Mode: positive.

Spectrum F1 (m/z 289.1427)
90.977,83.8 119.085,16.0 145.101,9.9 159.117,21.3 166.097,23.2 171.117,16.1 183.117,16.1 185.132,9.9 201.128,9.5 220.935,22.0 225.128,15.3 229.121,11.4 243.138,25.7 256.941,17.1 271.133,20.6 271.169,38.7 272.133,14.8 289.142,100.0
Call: Fragments with one fitting formula: 171.117 C13H15+, 166.097 C8H12N3O+, 159.117 C12H15+, 145.101 C11H13+, 119.085 C9H11+. Elutes at 6.8 min.

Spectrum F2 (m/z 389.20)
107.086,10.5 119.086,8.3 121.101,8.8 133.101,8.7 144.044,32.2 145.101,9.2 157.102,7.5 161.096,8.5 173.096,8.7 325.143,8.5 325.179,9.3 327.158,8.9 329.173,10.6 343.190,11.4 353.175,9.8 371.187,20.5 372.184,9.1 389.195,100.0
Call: Fragments with one fitting formula: 157.102 C12H13+, 145.101 C11H13+, 133.101 C10H13+, 121.101 C9H13+, 119.086 C9H11+, 107.086 C8H11+. Elutes at 6.8 min.

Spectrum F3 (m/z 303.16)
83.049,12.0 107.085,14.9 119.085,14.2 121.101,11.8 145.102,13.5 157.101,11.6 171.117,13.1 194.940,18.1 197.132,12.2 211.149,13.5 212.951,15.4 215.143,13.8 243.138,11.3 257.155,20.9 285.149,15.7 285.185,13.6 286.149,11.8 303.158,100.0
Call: Fragments with one fitting formula: 171.117 C13H15+, 157.101 C12H13+, 145.102 C11H13+, 121.101 C9H13+, 119.085 C9H11+, 107.085 C8H11+, 83.049 C5H7O+. Elutes at 6.9 min.

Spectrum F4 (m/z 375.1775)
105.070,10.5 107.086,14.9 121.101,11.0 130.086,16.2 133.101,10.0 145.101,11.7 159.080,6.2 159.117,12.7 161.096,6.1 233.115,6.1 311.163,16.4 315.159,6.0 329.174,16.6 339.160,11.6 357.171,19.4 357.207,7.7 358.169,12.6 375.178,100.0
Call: Fragments with one fitting formula: 159.117 C12H15+, 145.101 C11H13+, 133.101 C10H13+, 130.086 C6H12NO2+, 121.101 C9H13+, 107.086 C8H11+, 105.070 C8H9+. Elutes at 6.9 min.

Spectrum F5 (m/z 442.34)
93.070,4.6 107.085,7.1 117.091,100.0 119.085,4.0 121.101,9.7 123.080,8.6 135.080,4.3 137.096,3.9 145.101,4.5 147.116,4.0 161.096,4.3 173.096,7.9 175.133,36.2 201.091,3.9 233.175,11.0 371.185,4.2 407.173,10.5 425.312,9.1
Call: Fragments with one fitting formula: 121.101 C9H13+, 107.085 C8H11+. Elutes at 6.9 min.

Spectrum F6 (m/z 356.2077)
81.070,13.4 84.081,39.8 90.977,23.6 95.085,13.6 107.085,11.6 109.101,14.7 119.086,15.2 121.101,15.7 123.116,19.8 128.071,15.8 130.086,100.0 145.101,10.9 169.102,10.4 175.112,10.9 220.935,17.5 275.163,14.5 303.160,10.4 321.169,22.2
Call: Fragments with one fitting formula: 145.101 C11H13+, 128.071 C6H10NO2+, 123.116 C9H15+, 121.101 C9H13+, 119.086 C9H11+, 109.101 C8H13+, 107.085 C8H11+, 95.085 C7H11+, 84.081 C5H10N+, 81.070 C6H9+. Often a marker: 84.081 (lysine or pipecolate immonium); isomers are possible. Elutes at 6.9 min.

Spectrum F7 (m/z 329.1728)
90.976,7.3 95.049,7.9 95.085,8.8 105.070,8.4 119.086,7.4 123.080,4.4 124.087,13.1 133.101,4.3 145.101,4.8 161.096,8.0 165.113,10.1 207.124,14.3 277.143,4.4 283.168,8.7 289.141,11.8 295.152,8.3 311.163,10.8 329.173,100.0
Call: Fragments with one fitting formula: 145.101 C11H13+, 133.101 C10H13+, 119.086 C9H11+, 105.070 C8H9+, 95.085 C7H11+. Elutes at 6.9 min.

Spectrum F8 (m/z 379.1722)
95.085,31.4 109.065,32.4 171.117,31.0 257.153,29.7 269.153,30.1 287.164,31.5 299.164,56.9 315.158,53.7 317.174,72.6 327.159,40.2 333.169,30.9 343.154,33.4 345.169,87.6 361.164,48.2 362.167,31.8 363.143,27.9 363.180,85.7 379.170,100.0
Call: Probably not a sample metabolite as such: calcium adduct ion, CaC15H33NO5S+. Confidence 0.52. Elutes at 6.9 min.

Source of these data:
Source given for the study: environmental samples
Instrument: Q Exactive
Preparation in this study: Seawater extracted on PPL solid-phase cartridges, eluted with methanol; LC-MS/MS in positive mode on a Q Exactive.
Method: positive mode
Material: seawater dissolved organic matter
Extract: PPL solid-phase extraction
Title: Marine DOM Hawaii K-Bay Survey
Tags: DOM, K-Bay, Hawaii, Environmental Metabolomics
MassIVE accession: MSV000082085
